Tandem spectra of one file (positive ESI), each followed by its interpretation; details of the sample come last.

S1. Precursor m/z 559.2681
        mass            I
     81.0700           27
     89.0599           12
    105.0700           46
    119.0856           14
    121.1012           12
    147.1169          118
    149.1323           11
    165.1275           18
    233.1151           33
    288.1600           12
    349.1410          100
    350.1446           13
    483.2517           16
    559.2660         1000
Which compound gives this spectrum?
Fragments with one fitting formula: 165.1275 C11H17O+, 149.1323 C11H17+, 147.1169 C11H15+, 121.1012 C9H13+, 119.0856 C9H11+, 105.0700 C8H9+, 89.0599 C4H9O2+, 81.0700 C6H9+. No confident formula. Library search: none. Observed at 441 s.

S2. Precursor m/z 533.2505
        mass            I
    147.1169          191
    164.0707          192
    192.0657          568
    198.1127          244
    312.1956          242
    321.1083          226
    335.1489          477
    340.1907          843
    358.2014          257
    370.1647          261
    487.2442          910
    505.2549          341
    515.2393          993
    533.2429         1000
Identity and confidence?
Losses from the precursor: H2O to 515.2393, CO to 505.2549, CH2O2 to 487.2442. Formula candidates: C27H37N2O9+ (score 0.61, explains 89%); C28H41N2O4S2+ (score 0.27, explains 88%). The first would be C27H36N2O9 as [M+H]+. Under C27H37N2O9+: assigned ions: 515.2393 C27H35N2O8+, 505.2549 C26H37N2O8+, 487.2442 C26H35N2O7+, 370.1647 C21H24NO5+, 358.2014 C21H28NO4+, 340.1907 C21H26NO3+, 335.1489 C18H23O6+, 321.1083 C15H17N2O6+, 312.1956 C20H26NO2+, 198.1127 C10H16NO3+, 192.0657 C10H10NO3+, 164.0707 C9H10NO2+, 147.1169 C11H15+. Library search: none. Observed at 253 s.

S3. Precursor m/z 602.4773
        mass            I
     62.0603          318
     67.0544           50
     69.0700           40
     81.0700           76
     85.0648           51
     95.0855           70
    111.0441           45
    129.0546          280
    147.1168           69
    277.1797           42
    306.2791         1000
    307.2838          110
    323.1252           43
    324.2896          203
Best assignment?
Formula candidates: C37H64NO5+ (score 0.79, explains 88%). Under C37H64NO5+: assigned ions: 324.2896 C20H38NO2+, 306.2791 C20H36NO+, 277.1797 C17H25O3+, 147.1168 C11H15+, 129.0546 C6H9O3+, 111.0441 C6H7O2+, 95.0855 C7H11+, 85.0648 C5H9O+, 81.0700 C6H9+, 67.0544 C5H7+. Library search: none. Observed at 576 s.

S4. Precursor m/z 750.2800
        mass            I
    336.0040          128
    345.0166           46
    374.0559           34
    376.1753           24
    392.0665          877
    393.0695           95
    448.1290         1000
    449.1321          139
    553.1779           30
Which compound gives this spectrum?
Formula candidates: C32H48NO19+ (score 0.13, explains 95%). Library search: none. Observed at 303 s.

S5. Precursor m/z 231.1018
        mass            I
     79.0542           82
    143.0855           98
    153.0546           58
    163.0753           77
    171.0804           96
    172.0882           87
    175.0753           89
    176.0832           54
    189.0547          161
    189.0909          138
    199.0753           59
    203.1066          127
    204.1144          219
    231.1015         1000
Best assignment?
The ion is C14H15O3+. Observed at 321 s.
Annotated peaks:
  79.0542 C6H7+
  143.0855 C11H11+ loss of C3H4O3
  153.0546 C8H9O3+ loss of C6H6
  163.0753 C10H11O2+ loss of C4H4O
  171.0804 C12H11O+ loss of C2H4O2
  172.0882 C12H12O+•
  175.0753 C11H11O2+ loss of C3H4O
  176.0832 C11H12O2+•
  189.0547 C11H9O3+ loss of C3H6
  189.0909 C12H13O2+ loss of C2H2O
  199.0753 C13H11O2+ loss of CH4O
  203.1066 C13H15O2+ loss of CO
  231.1015 C14H15O3+ (precursor)

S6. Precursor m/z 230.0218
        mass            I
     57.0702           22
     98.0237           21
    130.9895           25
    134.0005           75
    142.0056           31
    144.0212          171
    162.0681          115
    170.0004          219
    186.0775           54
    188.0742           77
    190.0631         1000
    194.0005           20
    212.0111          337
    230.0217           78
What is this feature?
Ion C9H9ClNO4+, likely [M+H]+ of C9H8ClNO4; structure open. Much of the strong signal is not assigned to this ion. Observed at 178 s.

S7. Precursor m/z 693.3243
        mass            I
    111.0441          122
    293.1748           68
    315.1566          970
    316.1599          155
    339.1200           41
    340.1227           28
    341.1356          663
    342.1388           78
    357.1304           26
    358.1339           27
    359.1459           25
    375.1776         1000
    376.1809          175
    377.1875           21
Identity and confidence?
Fragments with one fitting formula: 111.0441 C6H7O2+. No confident formula. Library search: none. Observed at 250 s.

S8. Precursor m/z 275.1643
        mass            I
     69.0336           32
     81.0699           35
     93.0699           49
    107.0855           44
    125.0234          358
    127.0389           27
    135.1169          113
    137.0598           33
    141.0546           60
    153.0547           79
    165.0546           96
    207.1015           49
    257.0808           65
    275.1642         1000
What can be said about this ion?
Ion C17H23O3+, likely [M+H]+ of C17H22O3; structure open. Observed at 385 s.
Annotated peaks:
  69.0336 C4H5O+
  81.0699 C6H9+
  93.0699 C7H9+
  107.0855 C8H11+
  125.0234 C6H5O3+
  127.0389 C6H7O3+
  135.1169 C10H15+
  137.0598 C8H9O2+
  141.0546 C7H9O3+
  153.0547 C8H9O3+
  165.0546 C9H9O3+
  207.1015 C12H15O3+ loss of C5H8
  275.1642 C17H23O3+ (precursor)
Structure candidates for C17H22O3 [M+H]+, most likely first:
  Cc1c(O)cc(C2C(C)C=CC3CCCCC32)oc1=O: 24%
  CC=CC=CCCCCC=Cc1cc(O)c(C)c(=O)o1: 19%
  none of these: 57%

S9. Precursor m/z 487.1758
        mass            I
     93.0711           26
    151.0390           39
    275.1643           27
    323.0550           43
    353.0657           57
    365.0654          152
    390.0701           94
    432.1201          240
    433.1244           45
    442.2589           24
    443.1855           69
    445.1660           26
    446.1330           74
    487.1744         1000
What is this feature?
Losses from the precursor: C2H2O to 445.1660, CO2 to 443.1855. No confident formula. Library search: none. Observed at 392 s.

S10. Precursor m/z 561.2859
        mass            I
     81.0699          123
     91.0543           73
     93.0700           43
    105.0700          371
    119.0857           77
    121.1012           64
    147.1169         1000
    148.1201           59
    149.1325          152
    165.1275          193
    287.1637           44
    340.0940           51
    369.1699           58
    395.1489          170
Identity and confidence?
Fragments with one fitting formula: 165.1275 C11H17O+, 149.1325 C11H17+, 147.1169 C11H15+, 121.1012 C9H13+, 119.0857 C9H11+, 105.0700 C8H9+, 91.0543 C7H7+, 81.0699 C6H9+. Formula candidates: C34H41O7+ (score 0.35, explains 94%). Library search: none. Observed at 452 s.

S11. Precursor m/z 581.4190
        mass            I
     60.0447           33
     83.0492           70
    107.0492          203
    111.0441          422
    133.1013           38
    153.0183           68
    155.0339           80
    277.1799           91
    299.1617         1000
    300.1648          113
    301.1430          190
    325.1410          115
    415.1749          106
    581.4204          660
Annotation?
Tentative composition C35H58NaO5+. This ion alone may not settle the call. Observed at 576 s.
Annotated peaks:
  83.0492 C5H7O+
  107.0492 C7H7O+
  111.0441 C6H7O2+
  153.0183 C7H5O4+
  155.0339 C7H7O4+
  277.1799 C17H25O3+
  299.1617 C17H24NaO3+
  301.1430 C18H21O4+
  325.1410 C18H22NaO4+
  581.4204 C35H58NaO5+ (precursor)

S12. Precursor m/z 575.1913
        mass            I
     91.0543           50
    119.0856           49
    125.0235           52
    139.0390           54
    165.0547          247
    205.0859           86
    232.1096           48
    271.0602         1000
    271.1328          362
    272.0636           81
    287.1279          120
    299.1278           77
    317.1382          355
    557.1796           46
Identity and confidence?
Tentative composition C32H31O10+. Observed at 270 s.
Annotated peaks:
  91.0543 C7H7+
  119.0856 C9H11+
  125.0235 C6H5O3+
  139.0390 C7H7O3+
  165.0547 C9H9O3+
  205.0859 C12H13O3+
  271.0602 C15H11O5+
  271.1328 C17H19O3+
  287.1279 C17H19O4+
  299.1278 C18H19O4+
  317.1382 C18H21O5+
  557.1796 C32H29O9+ loss of H2O

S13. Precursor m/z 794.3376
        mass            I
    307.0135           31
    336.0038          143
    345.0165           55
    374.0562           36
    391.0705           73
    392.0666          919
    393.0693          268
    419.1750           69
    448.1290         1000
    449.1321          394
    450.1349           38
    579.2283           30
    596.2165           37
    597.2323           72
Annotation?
Tentative composition C42H52NO14+. This ion alone may not settle the call. Observed at 329 s.

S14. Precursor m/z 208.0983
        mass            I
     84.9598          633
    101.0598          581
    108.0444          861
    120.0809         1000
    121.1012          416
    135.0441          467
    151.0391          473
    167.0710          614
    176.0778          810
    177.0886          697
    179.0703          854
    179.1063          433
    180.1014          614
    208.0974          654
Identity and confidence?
Fragments with one fitting formula: 121.1012 C9H13+, 120.0809 C8H10N+, 108.0444 C6H6NO+, 101.0598 C5H9O2+. Commonly read as 120.0809 (phenylalanine immonium), though other structures fit. No confident formula. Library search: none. Observed at 228 s.

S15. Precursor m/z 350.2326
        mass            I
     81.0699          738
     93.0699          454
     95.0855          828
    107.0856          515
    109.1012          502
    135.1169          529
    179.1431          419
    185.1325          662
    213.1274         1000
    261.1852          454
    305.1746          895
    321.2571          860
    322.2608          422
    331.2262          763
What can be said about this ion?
Tentative composition C20H32NO4+. Observed at 375 s.
Annotated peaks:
  81.0699 C6H9+
  93.0699 C7H9+
  95.0855 C7H11+
  107.0856 C8H11+
  109.1012 C8H13+
  135.1169 C10H15+
  179.1431 C12H19O+
  185.1325 C14H17+
  261.1852 C17H25O2+ loss of C3H7NO2
  305.1746 C18H25O4+ loss of C2H7N

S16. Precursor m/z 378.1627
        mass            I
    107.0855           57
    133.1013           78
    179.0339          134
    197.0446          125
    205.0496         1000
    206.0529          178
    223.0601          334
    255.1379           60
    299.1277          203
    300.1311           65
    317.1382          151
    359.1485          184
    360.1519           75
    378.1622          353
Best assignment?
Fragments with one fitting formula: 133.1013 C10H13+, 107.0855 C8H11+. No confident formula. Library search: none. Observed at 307 s.

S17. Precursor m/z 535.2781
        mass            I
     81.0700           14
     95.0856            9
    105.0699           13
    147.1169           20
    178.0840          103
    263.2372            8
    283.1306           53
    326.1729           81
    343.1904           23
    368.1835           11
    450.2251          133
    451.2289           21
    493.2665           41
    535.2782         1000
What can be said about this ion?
Ion C29H40N2NaO6+, likely [M+Na]+ of C29H40N2O6; structure open. Observed at 362 s.
Annotated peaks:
  81.0700 C6H9+
  95.0856 C7H11+
  105.0699 C8H9+
  147.1169 C11H15+
  178.0840 C8H13NNaO2+
  263.2372 C18H31O+
  283.1306 C16H20NaO3+
  326.1729 C18H25NNaO3+
  343.1904 C21H27O4+
  368.1835 C20H27NNaO4+
  450.2251 C25H33NNaO5+ loss of C4H7NO
  493.2665 C27H38N2NaO5+ loss of C2H2O
  535.2782 C29H40N2NaO6+ (precursor)

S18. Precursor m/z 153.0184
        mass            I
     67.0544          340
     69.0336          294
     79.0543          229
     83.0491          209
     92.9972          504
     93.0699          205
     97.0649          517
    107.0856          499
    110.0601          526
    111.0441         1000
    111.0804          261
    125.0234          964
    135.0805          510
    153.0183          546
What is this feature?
The ion is C7H5O4+. Much of the strong signal is not assigned to this ion. Observed at 219 s.

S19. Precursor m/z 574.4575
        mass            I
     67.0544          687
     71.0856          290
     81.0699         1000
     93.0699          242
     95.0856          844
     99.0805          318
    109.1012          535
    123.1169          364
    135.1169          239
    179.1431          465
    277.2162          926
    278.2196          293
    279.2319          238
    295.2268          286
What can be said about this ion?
Formula candidates: C34H60N3O4+ (score 0.58, explains 100%). Under C34H60N3O4+: fragment formulas: 295.2268 C18H31O3+, 279.2319 C18H31O2+, 277.2162 C18H29O2+, 179.1431 C12H19O+, 135.1169 C10H15+, 123.1169 C9H15+, 109.1012 C8H13+, 99.0805 C6H11O+, 95.0856 C7H11+, 93.0699 C7H9+, 81.0699 C6H9+, 71.0856 C5H11+, 67.0544 C5H7+. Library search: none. Observed at 565 s.

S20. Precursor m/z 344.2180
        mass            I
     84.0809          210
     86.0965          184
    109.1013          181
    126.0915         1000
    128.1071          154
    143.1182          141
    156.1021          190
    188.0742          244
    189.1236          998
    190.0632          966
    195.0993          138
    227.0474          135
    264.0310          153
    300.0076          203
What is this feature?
Ion C16H30N3O5+, likely [M+H]+ of C16H29N3O5; structure open. A better scan would help confirm this. Observed at 177 s.
Annotated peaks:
  84.0809 C5H10N+
  86.0965 C5H12N+
  109.1013 C8H13+
  126.0915 C7H12NO+
  128.1071 C7H14NO+
  143.1182 C7H15N2O+
  156.1021 C8H14NO2+
  189.1236 C8H17N2O3+

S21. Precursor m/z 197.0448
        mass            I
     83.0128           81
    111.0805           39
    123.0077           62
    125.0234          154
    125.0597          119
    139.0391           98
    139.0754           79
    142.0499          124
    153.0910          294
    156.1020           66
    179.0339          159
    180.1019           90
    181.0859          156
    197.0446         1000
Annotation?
Losses from the precursor: H2O to 179.0339. Fragments with one fitting formula: 139.0391 C7H7O3+, 125.0597 C7H9O2+, 125.0234 C6H5O3+, 83.0128 C4H3O2+. No confident formula. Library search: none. Observed at 157 s.

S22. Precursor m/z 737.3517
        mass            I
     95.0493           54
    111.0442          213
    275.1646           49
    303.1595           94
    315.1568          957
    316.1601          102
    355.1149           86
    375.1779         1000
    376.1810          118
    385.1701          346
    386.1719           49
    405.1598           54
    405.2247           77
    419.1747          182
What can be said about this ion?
Fragments with one fitting formula: 111.0442 C6H7O2+, 95.0493 C6H7O+. No confident formula. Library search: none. Observed at 260 s.

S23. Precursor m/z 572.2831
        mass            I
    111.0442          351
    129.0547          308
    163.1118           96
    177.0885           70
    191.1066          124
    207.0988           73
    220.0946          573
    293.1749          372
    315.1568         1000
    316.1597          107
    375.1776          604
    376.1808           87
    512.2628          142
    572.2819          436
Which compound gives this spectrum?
Losses from the precursor: C2H4O2 to 512.2628. Fragments with one fitting formula: 163.1118 C11H15O+, 129.0547 C6H9O3+, 111.0442 C6H7O2+. Formula candidates: C29H43NNaO9+ (score 0.28, explains 92%). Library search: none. Observed at 248 s.

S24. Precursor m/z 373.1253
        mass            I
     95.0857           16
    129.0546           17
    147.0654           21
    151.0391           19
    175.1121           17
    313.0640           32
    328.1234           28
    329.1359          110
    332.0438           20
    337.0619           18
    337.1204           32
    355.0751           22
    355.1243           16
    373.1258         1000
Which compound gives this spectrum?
Tentative composition C18H22NaO7+. A better scan would help confirm this. Observed at 282 s.
Annotated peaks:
  95.0857 C7H11+
  129.0546 C6H9O3+
  147.0654 C6H11O4+
  151.0391 C8H7O3+
  175.1121 C12H15O+
  329.1359 C17H22NaO5+ loss of CO2
  373.1258 C18H22NaO7+ (precursor)

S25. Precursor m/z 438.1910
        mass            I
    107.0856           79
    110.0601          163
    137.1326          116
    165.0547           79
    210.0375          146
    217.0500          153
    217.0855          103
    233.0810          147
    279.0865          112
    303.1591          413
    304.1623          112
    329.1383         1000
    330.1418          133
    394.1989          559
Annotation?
Tentative composition C25H28NO6+. Observed at 288 s.
Annotated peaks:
  107.0856 C8H11+
  110.0601 C6H8NO+
  137.1326 C10H17+
  165.0547 C9H9O3+
  217.0500 C12H9O4+
  217.0855 C13H13O3+
  233.0810 C13H13O4+
  279.0865 C14H15O6+
  303.1591 C18H23O4+
  329.1383 C19H21O5+

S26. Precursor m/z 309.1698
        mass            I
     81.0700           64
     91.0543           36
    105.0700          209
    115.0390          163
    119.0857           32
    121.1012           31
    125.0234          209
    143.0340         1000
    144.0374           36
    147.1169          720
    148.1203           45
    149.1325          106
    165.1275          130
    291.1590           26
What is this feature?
Tentative composition C17H25O5+. A better scan would help confirm this. Observed at 226 s.
Annotated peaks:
  81.0700 C6H9+
  105.0700 C8H9+
  115.0390 C5H7O3+
  125.0234 C6H5O3+
  143.0340 C6H7O4+
  147.1169 C11H15+
  149.1325 C11H17+
  165.1275 C11H17O+

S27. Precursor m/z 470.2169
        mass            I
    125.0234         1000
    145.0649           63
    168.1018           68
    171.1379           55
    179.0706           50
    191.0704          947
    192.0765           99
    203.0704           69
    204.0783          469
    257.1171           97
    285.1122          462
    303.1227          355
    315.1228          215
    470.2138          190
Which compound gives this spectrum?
Fragments with one fitting formula: 171.1379 C10H19O2+, 125.0234 C6H5O3+. No confident formula. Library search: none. Observed at 330 s.

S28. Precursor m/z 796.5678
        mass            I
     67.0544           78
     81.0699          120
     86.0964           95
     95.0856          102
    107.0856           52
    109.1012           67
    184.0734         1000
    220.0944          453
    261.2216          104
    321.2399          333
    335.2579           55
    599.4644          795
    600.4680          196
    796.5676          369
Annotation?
Fragments with one fitting formula: 109.1012 C8H13+, 107.0856 C8H11+, 95.0856 C7H11+, 86.0964 C5H12N+, 81.0699 C6H9+, 67.0544 C5H7+. No confident formula. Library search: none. Observed at 536 s.

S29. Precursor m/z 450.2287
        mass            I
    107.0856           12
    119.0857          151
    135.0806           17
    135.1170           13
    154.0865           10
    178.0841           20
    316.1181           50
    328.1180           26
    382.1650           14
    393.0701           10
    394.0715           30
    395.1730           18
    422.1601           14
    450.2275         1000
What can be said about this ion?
Fragments with one fitting formula: 154.0865 C8H12NO2+, 135.1170 C10H15+, 135.0806 C9H11O+, 119.0857 C9H11+, 107.0856 C8H11+. Formula candidates: C27H32NO5+ (score 0.17, explains 78%). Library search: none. Observed at 404 s.

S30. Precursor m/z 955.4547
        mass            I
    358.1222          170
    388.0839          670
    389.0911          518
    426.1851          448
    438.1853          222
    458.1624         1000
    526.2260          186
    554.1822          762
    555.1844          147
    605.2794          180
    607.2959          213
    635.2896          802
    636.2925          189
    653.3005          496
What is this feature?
No confident formula. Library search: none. Observed at 334 s.

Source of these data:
Species: Alternaria
Acquired on: Q Exactive
This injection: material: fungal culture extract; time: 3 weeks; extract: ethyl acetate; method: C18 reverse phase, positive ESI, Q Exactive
Study: Chemical and Genetic Fungal Diversity
